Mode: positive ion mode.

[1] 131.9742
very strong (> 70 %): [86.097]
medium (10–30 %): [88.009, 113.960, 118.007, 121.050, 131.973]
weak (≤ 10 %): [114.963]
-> Reads as iron adduct ion (FeC2H6NO2+). This scan alone may not settle the call. Confidence 0.93. RT 179 s.

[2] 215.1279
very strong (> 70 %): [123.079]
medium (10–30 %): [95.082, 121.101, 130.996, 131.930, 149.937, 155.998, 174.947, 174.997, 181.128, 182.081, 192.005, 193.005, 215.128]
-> Ion formula probably C11H19O4+. This scan alone may not settle the call. Much of the strong signal is not assigned to this ion. RT 210 s.

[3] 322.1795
very strong (> 70 %): [141.070 [C11H9+], 322.181 [C21H24NO2+ precursor]]
medium (10–30 %): [142.071]
weak (≤ 10 %): [123.115, 126.059, 139.008, 153.071, 171.955, 195.121, 205.035, 216.123, 245.157, 263.097, 283.262]
-> Ion formula probably C21H24NO2+. Confidence 0.60. RT 221 s.

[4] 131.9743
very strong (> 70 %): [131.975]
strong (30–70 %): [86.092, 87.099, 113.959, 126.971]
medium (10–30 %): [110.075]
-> Reads as iron adduct ion (FeC2H6NO2+). This scan alone may not settle the call. Confidence 0.90. RT 316 s.

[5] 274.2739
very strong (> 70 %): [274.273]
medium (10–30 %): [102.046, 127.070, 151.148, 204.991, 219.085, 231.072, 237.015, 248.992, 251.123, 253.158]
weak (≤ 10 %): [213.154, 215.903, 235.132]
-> Ion formula probably C16H36NO2+. Much of the strong signal is not assigned to this ion. RT 335 s.

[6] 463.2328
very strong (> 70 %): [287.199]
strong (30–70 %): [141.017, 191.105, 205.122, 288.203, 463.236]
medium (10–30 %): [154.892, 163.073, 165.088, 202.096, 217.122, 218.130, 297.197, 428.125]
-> Ion formula probably C25H35O8+. Much of the strong signal is not assigned to this ion. RT 344 s.

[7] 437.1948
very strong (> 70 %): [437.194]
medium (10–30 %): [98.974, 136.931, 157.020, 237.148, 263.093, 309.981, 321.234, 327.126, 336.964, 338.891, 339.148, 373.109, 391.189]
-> Ion formula probably C24H30NaO6+. Another ion of the same compound would help confirm this. RT 353 s.

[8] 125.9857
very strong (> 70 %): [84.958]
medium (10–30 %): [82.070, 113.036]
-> Reads as inorganic or metal-containing ion. This scan alone may not settle the call. Confidence 0.65. RT 363 s.

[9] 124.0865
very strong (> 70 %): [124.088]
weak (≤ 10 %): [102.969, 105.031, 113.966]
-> Ion formula probably C6H10N3+. RT 365 s.

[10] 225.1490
very strong (> 70 %): [155.070 [C8H11O3+]]
medium (10–30 %): [105.032 [C7H5O+], 140.058, 151.147 [C11H19+], 156.069, 159.974, 161.972, 173.082, 199.061, 208.138, 215.034]
weak (≤ 10 %): [94.964, 128.963, 149.083]
-> Likely formula C13H20O3 ([M+H]+, ion C13H21O3+). Confidence 0.79. RT 388 s.
Ranked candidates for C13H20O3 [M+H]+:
Isoamyl 4-(2-furan)butyrate, CC(C)CCOC(=O)CCCc1ccco1: 0.10
other: 0.90

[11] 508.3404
very strong (> 70 %): [184.075 [C12H10NO+]]
strong (30–70 %): [508.341 [C25H51NO7P+ precursor]]
medium (10–30 %): [104.107 [C5H14NO+], 185.069 [C8H11NO4+•], 496.344]
weak (≤ 10 %): [86.095, 124.994, 146.980, 262.984, 305.118, 313.271 [C19H37O3+], 367.102, 459.248, 497.348]
-> Probably LPC 17:1, C25H50NO7P, as [M+H]+. Confidence 0.75. RT 427 s.

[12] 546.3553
very strong (> 70 %): [184.073 [C5H15NO4P+]]
medium (10–30 %): [546.358 [C28H53NO7P+ precursor]]
weak (≤ 10 %): [132.933, 185.076, 527.016]
-> Tentatively the lipid LPC 20:3 (C28H52NO7P, [M+H]+). Confidence 0.58. RT 434 s.

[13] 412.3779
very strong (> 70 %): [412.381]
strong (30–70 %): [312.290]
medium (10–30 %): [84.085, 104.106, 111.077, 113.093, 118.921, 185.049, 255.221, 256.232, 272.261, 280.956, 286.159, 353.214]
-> Ion formula probably C25H50NO3+. RT 441 s.

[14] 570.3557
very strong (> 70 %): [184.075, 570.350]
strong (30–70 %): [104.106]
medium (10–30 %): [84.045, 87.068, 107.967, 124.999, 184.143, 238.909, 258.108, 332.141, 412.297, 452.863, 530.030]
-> Tentatively the lipid LPC 22:5 (C30H52NO7P, [M+H]+). RT 449 s.

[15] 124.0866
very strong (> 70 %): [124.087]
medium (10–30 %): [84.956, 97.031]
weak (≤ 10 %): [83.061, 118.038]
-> Ion formula probably C6H10N3+. RT 449 s.

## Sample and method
MS platform: maXis 4G
Study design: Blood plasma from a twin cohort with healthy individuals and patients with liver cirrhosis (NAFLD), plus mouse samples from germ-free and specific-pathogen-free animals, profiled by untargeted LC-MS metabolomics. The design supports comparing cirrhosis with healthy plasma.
Run type: blank
Dataset: Nobel twin study blood plasma
MassIVE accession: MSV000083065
